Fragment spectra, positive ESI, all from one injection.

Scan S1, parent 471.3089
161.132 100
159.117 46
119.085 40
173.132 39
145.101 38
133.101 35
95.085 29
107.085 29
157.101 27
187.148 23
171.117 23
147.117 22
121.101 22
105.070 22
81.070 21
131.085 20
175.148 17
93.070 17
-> Ion C29H43O5+, likely [M+H]+ of C29H42O5; structure open. Confidence 0.86. Retention time: 3.5 min.
Fragment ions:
81.070 C6H9+
93.070 C7H9+
95.085 C7H11+
105.070 C8H9+
107.085 C8H11+
119.085 C9H11+
131.085 C10H11+
133.101 C10H13+
145.101 C11H13+
147.117 C11H15+
157.101 C12H13+
159.117 C12H15+
161.132 C12H17+
171.117 C13H15+
173.132 C13H17+
175.148 C13H19+
187.148 C14H19+

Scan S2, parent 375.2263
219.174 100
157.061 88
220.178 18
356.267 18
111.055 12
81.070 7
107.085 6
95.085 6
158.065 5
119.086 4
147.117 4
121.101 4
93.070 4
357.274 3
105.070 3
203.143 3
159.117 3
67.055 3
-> Best ion formula, uncertain: C24H32NaO2+. Another ion of the same compound would help confirm this. Retention time: 3.5 min.

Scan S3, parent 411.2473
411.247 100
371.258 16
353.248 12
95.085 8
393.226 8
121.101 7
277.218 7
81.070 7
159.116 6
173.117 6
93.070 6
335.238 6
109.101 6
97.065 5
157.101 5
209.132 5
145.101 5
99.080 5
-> Low-mass fragments fit 159.116 C12H15+, 157.101 C12H13+, 145.101 C11H13+, 109.101 C8H13+, 95.085 C7H11+, 93.070 C7H9+, 81.070 C6H9+. No formula scored well. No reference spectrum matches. Retention time: 3.5 min.

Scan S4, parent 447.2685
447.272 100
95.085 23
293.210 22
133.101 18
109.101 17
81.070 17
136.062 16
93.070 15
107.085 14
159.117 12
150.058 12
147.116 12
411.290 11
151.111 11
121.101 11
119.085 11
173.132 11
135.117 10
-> Losses from the precursor: HCl to 411.290. Low-mass fragments fit 173.132 C13H17+, 159.117 C12H15+, 147.116 C11H15+, 135.117 C10H15+, 133.101 C10H13+, 119.085 C9H11+, 109.101 C8H13+, 107.085 C8H11+, 95.085 C7H11+, 93.070 C7H9+, 81.070 C6H9+. No formula scored well. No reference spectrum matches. Retention time: 3.6 min.

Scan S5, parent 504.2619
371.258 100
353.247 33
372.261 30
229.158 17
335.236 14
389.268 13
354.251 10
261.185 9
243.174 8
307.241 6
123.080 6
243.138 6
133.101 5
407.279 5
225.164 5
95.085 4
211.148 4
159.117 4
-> The ion is C24H42NO8S+. Retention time: 3.5 min.

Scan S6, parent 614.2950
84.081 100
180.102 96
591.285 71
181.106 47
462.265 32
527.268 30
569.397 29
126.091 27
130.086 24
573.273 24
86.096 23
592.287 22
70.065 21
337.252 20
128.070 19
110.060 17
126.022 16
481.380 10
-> Low-mass fragments fit 86.096 C5H12N+, 84.081 C5H10N+, 70.065 C4H8N+. No formula scored well. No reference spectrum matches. Retention time: 3.6 min.

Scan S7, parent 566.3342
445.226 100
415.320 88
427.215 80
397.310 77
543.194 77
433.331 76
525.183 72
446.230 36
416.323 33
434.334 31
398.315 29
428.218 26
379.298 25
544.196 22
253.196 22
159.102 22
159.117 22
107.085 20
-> The ion is C27H52NO9S+. This scan alone may not settle the call. Retention time: 3.5 min.

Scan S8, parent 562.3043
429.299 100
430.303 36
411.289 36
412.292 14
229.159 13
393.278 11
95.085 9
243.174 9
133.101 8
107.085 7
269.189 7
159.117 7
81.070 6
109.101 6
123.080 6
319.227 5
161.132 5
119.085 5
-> Ion C27H48NO9S+, likely [M+NH4]+ of C27H44O9S; structure open. Retention time: 3.6 min.

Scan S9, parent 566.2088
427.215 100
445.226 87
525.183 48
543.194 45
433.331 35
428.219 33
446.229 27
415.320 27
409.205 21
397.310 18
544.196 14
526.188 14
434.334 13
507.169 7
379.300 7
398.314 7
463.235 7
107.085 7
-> Low-mass fragments fit 107.085 C8H11+. No formula scored well. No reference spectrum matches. Retention time: 3.5 min.

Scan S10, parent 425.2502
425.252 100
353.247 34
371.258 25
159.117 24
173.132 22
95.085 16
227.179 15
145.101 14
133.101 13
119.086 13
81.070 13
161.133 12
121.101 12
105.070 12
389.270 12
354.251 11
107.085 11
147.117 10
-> Low-mass fragments fit 173.132 C13H17+, 161.133 C12H17+, 159.117 C12H15+, 147.117 C11H15+, 145.101 C11H13+, 133.101 C10H13+, 119.086 C9H11+, 107.085 C8H11+, 105.070 C8H9+, 95.085 C7H11+, 81.070 C6H9+. No formula scored well. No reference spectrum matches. Retention time: 3.5 min.

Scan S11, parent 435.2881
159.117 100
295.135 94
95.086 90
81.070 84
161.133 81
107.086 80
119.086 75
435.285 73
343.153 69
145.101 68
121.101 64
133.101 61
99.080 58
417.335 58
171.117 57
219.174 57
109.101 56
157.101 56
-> Low-mass fragments fit 171.117 C13H15+, 161.133 C12H17+, 159.117 C12H15+, 157.101 C12H13+, 145.101 C11H13+, 133.101 C10H13+, 119.086 C9H11+, 109.101 C8H13+, 107.086 C8H11+, 95.086 C7H11+, 81.070 C6H9+. No formula scored well. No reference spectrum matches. Retention time: 3.6 min.

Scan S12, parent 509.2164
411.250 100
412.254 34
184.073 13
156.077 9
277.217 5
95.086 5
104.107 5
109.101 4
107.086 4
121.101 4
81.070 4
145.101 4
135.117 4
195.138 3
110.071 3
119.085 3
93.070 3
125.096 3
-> Ion C24H38NaO8S+, likely [M+Na]+ of C24H38O8S; structure open. This scan alone may not settle the call. Confidence 0.90. Retention time: 3.5 min.
Structure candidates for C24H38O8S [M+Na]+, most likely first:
CC(CCC(=O)O)C1CCC2C3C(O)CC4CC(OS(=O)(=O)O)CCC4(C)C3CC(=O)C12C (in silico), p=10%
CC(CCC(=O)O)C1CCC2C3C(OS(=O)(=O)O)CC4CC(=O)CCC4(C)C3CC(O)C12C, p=10%
something else, p=80%
Fragment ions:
95.086 C7H11+
107.086 C8H11+
109.101 C8H13+
184.073 C9H12O4+•
277.217 C18H29O2+
411.250 C24H36NaO4+

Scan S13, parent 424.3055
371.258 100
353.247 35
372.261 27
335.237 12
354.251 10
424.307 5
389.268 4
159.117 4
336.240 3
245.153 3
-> Likely 3-Dehydrocholic acid, CC(CCC(=O)O)C1CCC2C3C(O)CC4CC(=O)CCC4(C)C3CC(O)C12C or a close isomer (C24H38O5, [M+NH4]+). Confidence 0.88. Retention time: 3.6 min.
Structure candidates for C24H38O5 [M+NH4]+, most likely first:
3-Dehydrocholic acid, CC(CCC(=O)O)C1CCC2C3C(O)CC4CC(=O)CCC4(C)C3CC(O)C12C, p=39%
something else, p=61%
Fragment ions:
159.117 C12H15+
335.237 C24H31O+
353.247 C24H33O2+
371.258 C24H35O3+
389.268 C24H37O4+
424.307 precursor

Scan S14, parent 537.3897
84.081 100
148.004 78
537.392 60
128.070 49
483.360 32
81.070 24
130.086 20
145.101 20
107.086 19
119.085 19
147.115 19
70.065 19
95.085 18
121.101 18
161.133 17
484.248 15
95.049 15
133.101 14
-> Best ion formula, uncertain: C30H53N2O6+. This scan alone may not settle the call. Confidence 0.69. Retention time: 3.5 min.
Structure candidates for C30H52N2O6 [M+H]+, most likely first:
Lys-CA, CC(CCC(=O)NC(CCCCN)C(=O)O)C1CCC2C3C(O)CC4CC(O)CCC4(C)C3CC(O)C12C, p=6%
Lys-bMCA, CC(CCC(=O)NC(CCCCN)C(=O)O)C1CCC2C3C(O)C(O)C4CC(O)CCC4(C)C3CCC12C (in silico), p=4%
something else, p=90%
Fragment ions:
70.065 C4H8N+
81.070 C6H9+
84.081 C5H10N+
95.049 C6H7O+
95.085 C7H11+
107.086 C8H11+
119.085 C9H11+
128.070 C6H10NO2+
130.086 C6H12NO2+
133.101 C10H13+
145.101 C11H13+
161.133 C12H17+
483.360 C30H47N2O3+
537.392 precursor

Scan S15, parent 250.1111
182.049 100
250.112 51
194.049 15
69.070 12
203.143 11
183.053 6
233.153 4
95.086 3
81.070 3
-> Tentatively N-(3-methylbut-2-enyl)-2-methylsulfanyl-7H-purin-6-amine, CSc1nc(NCC=C(C)C)c2[nH]cnc2n1 (C11H15N5S, [M+H]+). Confidence 0.59. Retention time: 3.6 min.
Structure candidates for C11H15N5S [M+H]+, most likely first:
N-(3-methylbut-2-enyl)-2-methylsulfanyl-7H-purin-6-amine, CSc1nc(NCC=C(C)C)c2[nH]cnc2n1, p=59%
something else, p=41%
Fragment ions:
69.070 C5H9+
182.049 C6H8N5S+
194.049 C7H8N5S+
250.112 precursor

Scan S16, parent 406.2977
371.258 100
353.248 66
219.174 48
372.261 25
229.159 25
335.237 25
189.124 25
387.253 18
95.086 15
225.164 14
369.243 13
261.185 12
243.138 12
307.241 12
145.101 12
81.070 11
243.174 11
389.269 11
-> Best ion formula, uncertain: C24H40NO4+. This scan alone may not settle the call. Confidence 0.59. Retention time: 3.5 min.
Structure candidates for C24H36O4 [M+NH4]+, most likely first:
3,12-Diketocholanic acid, CC(CCC(=O)O)C1CCC2C3CCC4CC(=O)CCC4(C)C3CC(=O)C12C, p=24%
3,6-Diketocholanic acid, CC(CCC(=O)O)C1CCC2C3CC(=O)C4CC(=O)CCC4(C)C3CCC12C, p=3%
something else, p=73%
Fragment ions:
81.070 C6H9+
95.086 C7H11+
145.101 C11H13+
219.174 C15H23O+
229.159 C16H21O+
243.174 C17H23O+
261.185 C17H25O2+
307.241 C23H31+
335.237 C24H31O+
353.248 C24H33O2+
371.258 C24H35O3+
389.269 C24H37O4+

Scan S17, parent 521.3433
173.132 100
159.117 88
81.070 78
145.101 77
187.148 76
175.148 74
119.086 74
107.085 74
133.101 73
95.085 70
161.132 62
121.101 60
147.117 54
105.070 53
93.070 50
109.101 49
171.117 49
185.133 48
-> Low-mass fragments fit 173.132 C13H17+, 171.117 C13H15+, 161.132 C12H17+, 159.117 C12H15+, 147.117 C11H15+, 145.101 C11H13+, 133.101 C10H13+, 119.086 C9H11+, 109.101 C8H13+, 107.085 C8H11+, 105.070 C8H9+, 95.085 C7H11+, 93.070 C7H9+, 81.070 C6H9+. Formula candidates: C25H49N2O9+ 0.15. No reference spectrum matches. Retention time: 3.6 min.

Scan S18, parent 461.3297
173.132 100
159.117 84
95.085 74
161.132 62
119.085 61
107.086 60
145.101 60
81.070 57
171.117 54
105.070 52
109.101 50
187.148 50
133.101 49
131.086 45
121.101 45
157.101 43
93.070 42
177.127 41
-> Low-mass fragments fit 173.132 C13H17+, 171.117 C13H15+, 161.132 C12H17+, 159.117 C12H15+, 157.101 C12H13+, 145.101 C11H13+, 133.101 C10H13+, 131.086 C10H11+, 119.085 C9H11+, 109.101 C8H13+, 107.086 C8H11+, 105.070 C8H9+, 95.085 C7H11+, 93.070 C7H9+, 81.070 C6H9+. Formula candidates: C28H46ClN2O+ 0.10. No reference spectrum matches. Retention time: 3.6 min.

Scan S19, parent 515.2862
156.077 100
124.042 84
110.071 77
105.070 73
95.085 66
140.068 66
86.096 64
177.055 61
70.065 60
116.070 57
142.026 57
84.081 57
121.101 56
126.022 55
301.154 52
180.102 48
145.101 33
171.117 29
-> Low-mass fragments fit 171.117 C13H15+, 145.101 C11H13+, 116.070 C5H10NO2+, 105.070 C8H9+, 95.085 C7H11+, 86.096 C5H12N+, 84.081 C5H10N+, 70.065 C4H8N+. No formula scored well. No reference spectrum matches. Retention time: 3.5 min.

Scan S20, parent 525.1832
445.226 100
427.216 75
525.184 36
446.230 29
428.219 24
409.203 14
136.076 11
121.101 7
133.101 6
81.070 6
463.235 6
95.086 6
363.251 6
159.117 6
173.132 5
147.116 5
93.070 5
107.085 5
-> Losses from the precursor: SO3 to 445.226. Low-mass fragments fit 173.132 C13H17+, 159.117 C12H15+, 147.116 C11H15+, 133.101 C10H13+, 107.085 C8H11+, 95.086 C7H11+, 93.070 C7H9+, 81.070 C6H9+. No formula scored well. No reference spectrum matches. Retention time: 3.6 min.

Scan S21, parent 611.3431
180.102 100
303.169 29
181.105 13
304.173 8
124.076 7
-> Best ion formula, uncertain: C33H47N4O7+. Confidence 0.88. Retention time: 3.6 min.
Fragment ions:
124.076 C7H10NO+
180.102 C10H14NO2+
303.169 C17H23N2O3+

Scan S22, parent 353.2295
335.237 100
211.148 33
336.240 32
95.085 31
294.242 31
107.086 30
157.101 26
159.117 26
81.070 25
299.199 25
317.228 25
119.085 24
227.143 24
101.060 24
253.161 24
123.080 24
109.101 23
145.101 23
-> Ion C20H33O5+, likely [M+H]+ of C20H32O5; structure open. This scan alone may not settle the call. Confidence 0.72. Retention time: 3.6 min.
Structure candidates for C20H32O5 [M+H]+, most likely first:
Prostaglandin E2, CCCCCC(O)C=CC1C(O)CC(=O)C1CC=CCCCC(=O)O, p=18%
Thromboxane A2, CCCCCC(O)C=CC1OC2CC(O2)C1CC=CCCCC(=O)O, p=6%
something else, p=76%
Fragment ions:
81.070 C6H9+
95.085 C7H11+
101.060 C5H9O2+
107.086 C8H11+
109.101 C8H13+
119.085 C9H11+
123.080 C8H11O+
145.101 C11H13+
157.101 C12H13+
159.117 C12H15+
299.199 C20H27O2+

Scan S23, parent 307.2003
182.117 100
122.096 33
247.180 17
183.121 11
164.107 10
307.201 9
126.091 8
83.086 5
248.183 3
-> Best ion formula, uncertain: C17H27N2O3+. Confidence 0.51. Retention time: 3.5 min.
Fragment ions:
83.086 C6H11+
122.096 C8H12N+
126.091 C7H12NO+
164.107 C10H14NO+
182.117 C10H16NO2+
247.180 C15H23N2O+
307.201 precursor

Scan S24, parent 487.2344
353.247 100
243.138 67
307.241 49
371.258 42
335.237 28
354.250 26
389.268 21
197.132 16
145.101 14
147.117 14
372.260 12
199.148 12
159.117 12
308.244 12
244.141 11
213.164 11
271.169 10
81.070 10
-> Ion C24H39O8S+, likely [M+H]+ of C24H38O8S; structure open. Retention time: 3.5 min.

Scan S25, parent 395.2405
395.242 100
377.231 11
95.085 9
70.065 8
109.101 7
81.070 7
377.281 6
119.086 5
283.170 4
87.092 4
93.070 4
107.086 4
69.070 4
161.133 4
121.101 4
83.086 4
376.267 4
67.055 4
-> Losses from the precursor: H2O to 377.231. Low-mass fragments fit 161.133 C12H17+, 119.086 C9H11+, 109.101 C8H13+, 107.086 C8H11+, 95.085 C7H11+, 93.070 C7H9+, 87.092 C4H11N2+, 83.086 C6H11+, 81.070 C6H9+, 70.065 C4H8N+, 69.070 C5H9+, 67.055 C5H7+. Formula candidates: C18H31N6O4+ 0.10. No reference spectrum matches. Retention time: 3.6 min.

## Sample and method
Organism or sample type: Mus musculus
Acquired on: Q Exactive
Study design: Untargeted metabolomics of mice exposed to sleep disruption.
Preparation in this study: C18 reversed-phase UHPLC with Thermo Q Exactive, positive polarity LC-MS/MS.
Strain: C57BL/6N
Treatment: sleep disruption (group not specified)
Method: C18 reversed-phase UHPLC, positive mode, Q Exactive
Data set: ONR MouseStudy
Keywords: Sleep disruption
Repository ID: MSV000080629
